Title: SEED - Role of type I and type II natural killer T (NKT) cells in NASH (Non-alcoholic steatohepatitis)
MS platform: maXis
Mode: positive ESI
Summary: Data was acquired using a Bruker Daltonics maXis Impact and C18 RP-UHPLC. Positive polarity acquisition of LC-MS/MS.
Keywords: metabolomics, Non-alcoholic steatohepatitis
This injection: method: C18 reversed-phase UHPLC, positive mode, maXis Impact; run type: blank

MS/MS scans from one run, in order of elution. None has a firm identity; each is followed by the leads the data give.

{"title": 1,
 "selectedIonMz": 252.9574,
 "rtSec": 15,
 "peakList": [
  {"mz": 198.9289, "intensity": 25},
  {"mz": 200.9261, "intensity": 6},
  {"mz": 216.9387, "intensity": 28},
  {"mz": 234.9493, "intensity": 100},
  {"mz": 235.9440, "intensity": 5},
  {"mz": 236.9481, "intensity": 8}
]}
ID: Reads as inorganic or metal-containing ion.

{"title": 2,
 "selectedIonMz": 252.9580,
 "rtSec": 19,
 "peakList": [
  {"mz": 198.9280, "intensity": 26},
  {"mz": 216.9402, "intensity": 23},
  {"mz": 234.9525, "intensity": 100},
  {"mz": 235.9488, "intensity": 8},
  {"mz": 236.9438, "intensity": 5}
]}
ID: Reads as inorganic or metal-containing ion.

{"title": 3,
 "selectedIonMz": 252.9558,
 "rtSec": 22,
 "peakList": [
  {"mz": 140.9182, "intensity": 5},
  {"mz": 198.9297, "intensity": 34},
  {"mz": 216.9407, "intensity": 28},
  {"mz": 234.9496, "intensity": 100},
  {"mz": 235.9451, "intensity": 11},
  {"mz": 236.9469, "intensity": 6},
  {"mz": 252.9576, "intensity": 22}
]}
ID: Reads as inorganic or metal-containing ion.

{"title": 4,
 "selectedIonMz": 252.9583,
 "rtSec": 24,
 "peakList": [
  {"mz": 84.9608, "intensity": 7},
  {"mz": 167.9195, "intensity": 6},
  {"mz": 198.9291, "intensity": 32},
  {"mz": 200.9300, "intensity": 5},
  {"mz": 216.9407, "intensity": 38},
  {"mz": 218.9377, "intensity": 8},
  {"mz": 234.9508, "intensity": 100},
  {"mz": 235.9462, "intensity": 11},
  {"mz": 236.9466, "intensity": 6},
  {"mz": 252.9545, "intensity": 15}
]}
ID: Reads as inorganic or metal-containing ion.

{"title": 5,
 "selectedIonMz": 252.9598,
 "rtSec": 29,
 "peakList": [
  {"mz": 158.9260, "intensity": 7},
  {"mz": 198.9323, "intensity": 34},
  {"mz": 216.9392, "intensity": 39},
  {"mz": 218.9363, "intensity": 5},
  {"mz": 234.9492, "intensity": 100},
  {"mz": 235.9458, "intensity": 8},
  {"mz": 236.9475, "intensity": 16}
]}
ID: Reads as inorganic or metal-containing ion.

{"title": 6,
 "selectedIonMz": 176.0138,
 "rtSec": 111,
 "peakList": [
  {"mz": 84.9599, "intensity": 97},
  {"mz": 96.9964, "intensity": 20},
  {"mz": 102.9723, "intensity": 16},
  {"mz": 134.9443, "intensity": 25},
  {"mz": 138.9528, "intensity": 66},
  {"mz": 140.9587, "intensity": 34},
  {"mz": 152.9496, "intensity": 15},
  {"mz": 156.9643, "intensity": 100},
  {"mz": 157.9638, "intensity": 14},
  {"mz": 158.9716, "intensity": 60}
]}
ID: Reads as inorganic or metal-containing ion.

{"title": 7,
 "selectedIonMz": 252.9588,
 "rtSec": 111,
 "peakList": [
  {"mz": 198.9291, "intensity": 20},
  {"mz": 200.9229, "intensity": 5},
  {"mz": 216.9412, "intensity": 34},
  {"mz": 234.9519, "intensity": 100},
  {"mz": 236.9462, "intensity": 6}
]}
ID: Reads as inorganic or metal-containing ion.

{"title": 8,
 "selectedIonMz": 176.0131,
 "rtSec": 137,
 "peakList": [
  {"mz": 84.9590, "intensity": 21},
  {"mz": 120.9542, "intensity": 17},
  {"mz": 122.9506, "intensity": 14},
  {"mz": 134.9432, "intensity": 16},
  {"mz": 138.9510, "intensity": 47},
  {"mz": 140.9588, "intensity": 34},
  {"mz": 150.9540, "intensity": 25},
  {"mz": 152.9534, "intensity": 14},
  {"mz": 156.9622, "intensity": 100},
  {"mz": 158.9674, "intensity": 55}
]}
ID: Reads as inorganic or metal-containing ion.

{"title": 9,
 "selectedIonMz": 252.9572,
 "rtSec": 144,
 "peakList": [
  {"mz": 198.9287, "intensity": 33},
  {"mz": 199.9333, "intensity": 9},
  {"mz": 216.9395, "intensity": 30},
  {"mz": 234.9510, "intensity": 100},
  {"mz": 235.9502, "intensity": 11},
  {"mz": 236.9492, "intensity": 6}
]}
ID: Reads as inorganic or metal-containing ion.

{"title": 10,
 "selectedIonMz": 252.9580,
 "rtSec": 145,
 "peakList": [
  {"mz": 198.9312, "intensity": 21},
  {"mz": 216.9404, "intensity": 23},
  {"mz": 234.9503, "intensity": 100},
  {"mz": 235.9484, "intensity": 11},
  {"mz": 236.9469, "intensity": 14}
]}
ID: Reads as inorganic or metal-containing ion.

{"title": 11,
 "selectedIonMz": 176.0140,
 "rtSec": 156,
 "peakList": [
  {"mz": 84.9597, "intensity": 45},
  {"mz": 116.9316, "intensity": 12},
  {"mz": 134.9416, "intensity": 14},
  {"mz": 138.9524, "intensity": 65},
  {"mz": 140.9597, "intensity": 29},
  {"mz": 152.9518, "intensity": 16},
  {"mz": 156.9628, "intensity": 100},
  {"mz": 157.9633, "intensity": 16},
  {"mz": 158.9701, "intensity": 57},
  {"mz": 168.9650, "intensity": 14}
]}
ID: Reads as inorganic or metal-containing ion.

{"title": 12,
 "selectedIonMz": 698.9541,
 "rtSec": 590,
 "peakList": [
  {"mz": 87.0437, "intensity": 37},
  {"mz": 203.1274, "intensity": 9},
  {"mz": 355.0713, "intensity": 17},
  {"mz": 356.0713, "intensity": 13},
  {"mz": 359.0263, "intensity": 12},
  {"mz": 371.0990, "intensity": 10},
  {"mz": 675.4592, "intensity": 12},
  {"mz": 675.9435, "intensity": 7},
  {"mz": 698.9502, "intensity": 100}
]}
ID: Reads as siloxane background ion. A better scan would help confirm this.

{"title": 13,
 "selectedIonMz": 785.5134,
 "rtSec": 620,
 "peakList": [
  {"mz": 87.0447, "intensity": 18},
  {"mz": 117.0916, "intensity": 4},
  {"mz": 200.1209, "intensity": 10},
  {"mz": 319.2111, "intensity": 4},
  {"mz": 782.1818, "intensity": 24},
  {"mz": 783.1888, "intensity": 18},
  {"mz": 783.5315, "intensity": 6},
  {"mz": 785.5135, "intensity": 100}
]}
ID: No confident formula. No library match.

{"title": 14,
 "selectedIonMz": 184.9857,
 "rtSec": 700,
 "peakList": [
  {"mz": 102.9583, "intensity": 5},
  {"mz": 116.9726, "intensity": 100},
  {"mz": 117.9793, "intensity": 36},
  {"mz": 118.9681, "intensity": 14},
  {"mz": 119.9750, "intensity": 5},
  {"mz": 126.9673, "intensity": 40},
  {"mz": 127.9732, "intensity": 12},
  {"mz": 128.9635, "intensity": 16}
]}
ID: Reads as inorganic or metal-containing ion.

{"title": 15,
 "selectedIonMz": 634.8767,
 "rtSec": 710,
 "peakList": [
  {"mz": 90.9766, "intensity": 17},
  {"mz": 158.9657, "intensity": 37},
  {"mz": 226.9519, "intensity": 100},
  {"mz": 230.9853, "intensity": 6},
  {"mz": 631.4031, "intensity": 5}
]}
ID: Reads as inorganic or metal-containing ion.
